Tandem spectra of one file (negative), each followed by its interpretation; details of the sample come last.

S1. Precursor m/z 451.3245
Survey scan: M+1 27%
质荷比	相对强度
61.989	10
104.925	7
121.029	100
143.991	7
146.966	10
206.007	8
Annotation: Candidate ion formulas, none certain: C27H47O3S- 0.21. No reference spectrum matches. Retention time: 1431 s. Collision energy 30.

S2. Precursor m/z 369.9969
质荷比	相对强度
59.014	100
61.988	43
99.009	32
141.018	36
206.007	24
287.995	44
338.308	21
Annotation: Probably not a sample metabolite as such: magnesium adduct ion, MgC16H9NO6Cl-. (p = 0.51) The spectrum may be mixed. Retention time: 1431 s. Collision energy 30.

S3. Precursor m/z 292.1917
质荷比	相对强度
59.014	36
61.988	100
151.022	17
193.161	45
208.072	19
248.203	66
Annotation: Ion formula probably C17H26NO3-. Another ion of the same compound would help confirm this. (p = 0.82) The spectrum may be mixed. Retention time: 1431 s. Collision energy 30.
Peaks: m/z 59.014 C2H3O2- | m/z 193.161 C13H21O- loss of C4H5NO2

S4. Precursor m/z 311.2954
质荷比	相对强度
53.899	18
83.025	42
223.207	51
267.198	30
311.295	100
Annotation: Ion formula C20H39O2-; adduct and structure open. The spectrum may be mixed. Retention time: 1431 s. Collision energy 30.

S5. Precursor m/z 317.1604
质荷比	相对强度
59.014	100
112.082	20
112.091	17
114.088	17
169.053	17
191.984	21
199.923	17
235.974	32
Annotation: Ion formula probably C15H25O7-. This scan alone may not settle the call. Some main peaks are unassigned, so the spectrum may be mixed. The spectrum may be mixed. Retention time: 1431 s. Collision energy 30.

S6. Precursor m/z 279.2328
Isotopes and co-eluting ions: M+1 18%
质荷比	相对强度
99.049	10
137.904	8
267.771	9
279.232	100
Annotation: Ion formula probably C18H31O2-. Retention time: 1431 s. Collision energy 30.

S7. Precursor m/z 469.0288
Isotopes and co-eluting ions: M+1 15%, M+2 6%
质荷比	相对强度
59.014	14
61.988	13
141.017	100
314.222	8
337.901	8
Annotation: Probably not a sample metabolite as such: salt cluster ion, C12H18O12Na5-. (p = 0.92). Retention time: 1431 s. Collision energy 30.

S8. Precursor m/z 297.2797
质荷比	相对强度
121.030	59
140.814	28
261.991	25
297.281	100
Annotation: Ion formula C19H37O2-; adduct and structure open. The spectrum may be mixed. Retention time: 1432 s. Collision energy 30.

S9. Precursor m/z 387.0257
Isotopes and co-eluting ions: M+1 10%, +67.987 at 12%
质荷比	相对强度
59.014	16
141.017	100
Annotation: Probably not a sample metabolite as such: salt cluster ion, C10H15O10Na4-. (p = 0.89). Retention time: 1432 s. Collision energy 30.

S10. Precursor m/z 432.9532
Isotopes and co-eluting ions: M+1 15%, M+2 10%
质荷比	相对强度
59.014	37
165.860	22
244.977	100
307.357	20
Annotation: Reads as inorganic or metal-containing ion. This scan alone may not settle the call. (p = 0.78). Retention time: 1432 s. Collision energy 30.

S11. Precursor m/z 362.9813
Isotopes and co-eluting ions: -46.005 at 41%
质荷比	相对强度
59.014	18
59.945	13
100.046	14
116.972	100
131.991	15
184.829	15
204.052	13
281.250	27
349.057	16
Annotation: Probably not a sample metabolite as such: salt cluster ion, C8H12O8ClNa4-. (p = 0.89). Retention time: 1433 s. Collision energy 30.

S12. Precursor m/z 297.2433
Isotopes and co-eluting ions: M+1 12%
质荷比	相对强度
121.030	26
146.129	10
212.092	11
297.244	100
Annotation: Ion formula probably C18H33O3-. Retention time: 1433 s. Collision energy 30.

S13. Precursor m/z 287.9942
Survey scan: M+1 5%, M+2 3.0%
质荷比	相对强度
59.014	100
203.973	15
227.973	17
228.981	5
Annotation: Precursor loses C2H4O2 to 227.973. Candidate ion formulas, none certain: C8H8N3O5P2- 0.55; C6H11NO8PS- 0.23. Top candidate: [M-H]- of C8H9N3O5P2. Assuming C8H8N3O5P2-: fragments: 227.973 C6H4N3O3P2-, 203.973 C4H4N3O3P2-, 59.014 C2H3O2-. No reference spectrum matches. Retention time: 1434 s. Collision energy 30.

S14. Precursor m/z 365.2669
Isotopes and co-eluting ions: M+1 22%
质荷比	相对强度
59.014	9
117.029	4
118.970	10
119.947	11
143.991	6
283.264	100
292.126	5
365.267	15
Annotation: Ion formula probably C20H38NaO4-. Another ion of the same compound would help confirm this. (p = 0.86). Retention time: 1434 s. Collision energy 30.
Peaks: m/z 59.014 C2H3O2- | m/z 283.264 C18H35O2- loss of C2H3NaO2 | m/z 365.267 C20H38NaO4- precursor

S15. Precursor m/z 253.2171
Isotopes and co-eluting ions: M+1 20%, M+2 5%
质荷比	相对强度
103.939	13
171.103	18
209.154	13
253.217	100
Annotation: Likely formula C16H30O2 ([M-H]-, ion C16H29O2-). Retention time: 1434 s. Collision energy 30.

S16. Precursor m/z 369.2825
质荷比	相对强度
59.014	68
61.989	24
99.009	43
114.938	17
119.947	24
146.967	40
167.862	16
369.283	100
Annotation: No confident formula. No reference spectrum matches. The spectrum may be mixed. Retention time: 1435 s. Collision energy 30.

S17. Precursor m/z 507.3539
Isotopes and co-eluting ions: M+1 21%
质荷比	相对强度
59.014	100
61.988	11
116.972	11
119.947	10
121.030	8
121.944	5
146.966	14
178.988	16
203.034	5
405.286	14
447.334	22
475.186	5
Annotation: Precursor loses C2H4O2 to 447.334. No confident formula. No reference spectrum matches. Retention time: 1435 s. Collision energy 30.

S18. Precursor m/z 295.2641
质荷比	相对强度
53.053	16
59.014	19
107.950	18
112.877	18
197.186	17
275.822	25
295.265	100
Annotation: Ion formula probably C19H35O2-. This scan alone may not settle the call. The spectrum may be mixed. Retention time: 1435 s. Collision energy 30.

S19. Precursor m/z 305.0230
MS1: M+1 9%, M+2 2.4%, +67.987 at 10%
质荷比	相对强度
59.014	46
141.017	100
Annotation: Probably not a sample metabolite as such: salt cluster ion, C8H12O8Na3-. (p = 0.97). Retention time: 1435 s. Collision energy 30.

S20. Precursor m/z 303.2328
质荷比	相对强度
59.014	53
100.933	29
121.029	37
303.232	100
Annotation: Ion formula probably C20H31O2-. (p = 0.77) The spectrum may be mixed. Retention time: 1435 s. Collision energy 30.
Peaks: m/z 59.014 C2H3O2- | m/z 121.029 C7H5O2- | m/z 303.232 C20H31O2- precursor

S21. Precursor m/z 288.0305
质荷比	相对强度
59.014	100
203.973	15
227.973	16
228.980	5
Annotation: Candidate ion formulas, none certain: C7H15NO7PS- 0.10. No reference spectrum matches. The spectrum may be mixed. Retention time: 1436 s. Collision energy 30.

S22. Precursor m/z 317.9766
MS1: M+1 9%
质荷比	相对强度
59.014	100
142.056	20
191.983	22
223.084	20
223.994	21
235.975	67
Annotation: Probably not a sample metabolite as such: salt cluster ion, C6H11NO8PNaK-. This scan alone may not settle the call. (p = 0.93). Retention time: 1436 s. Collision energy 30.

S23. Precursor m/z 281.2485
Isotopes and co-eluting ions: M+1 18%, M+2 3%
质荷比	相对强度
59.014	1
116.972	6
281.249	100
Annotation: Ion formula probably C18H33O2-. Retention time: 1436 s. Collision energy 30.

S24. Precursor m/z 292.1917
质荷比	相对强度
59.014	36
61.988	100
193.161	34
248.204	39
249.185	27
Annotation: Ion formula probably C17H26NO3-. Another ion of the same compound would help confirm this. (p = 0.70) The spectrum may be mixed. Retention time: 1436 s. Collision energy 30.
Peaks: m/z 59.014 C2H3O2- | m/z 193.161 C13H21O- loss of C4H5NO2 | m/z 249.185 C16H25O2- loss of HNCO

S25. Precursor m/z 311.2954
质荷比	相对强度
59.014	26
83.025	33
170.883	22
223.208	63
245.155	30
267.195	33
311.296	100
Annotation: Ion formula probably C20H39O2-. The spectrum may be mixed. Retention time: 1436 s. Collision energy 30.

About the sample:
Sample origin: Caenorhabditis elegans
Acquired on: Thermo Orbitrap ID-X Tribrid
Preparation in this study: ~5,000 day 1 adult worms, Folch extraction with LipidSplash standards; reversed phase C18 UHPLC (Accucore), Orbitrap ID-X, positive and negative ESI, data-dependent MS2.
Medium: NGM plates with OP50, 51 mM NaCl
Genotype: osm-8(dr170) mutant
Material: whole worms (day 1 adults)
Method: negative mode lipidomics, C18
Time: day 1 adult
Study: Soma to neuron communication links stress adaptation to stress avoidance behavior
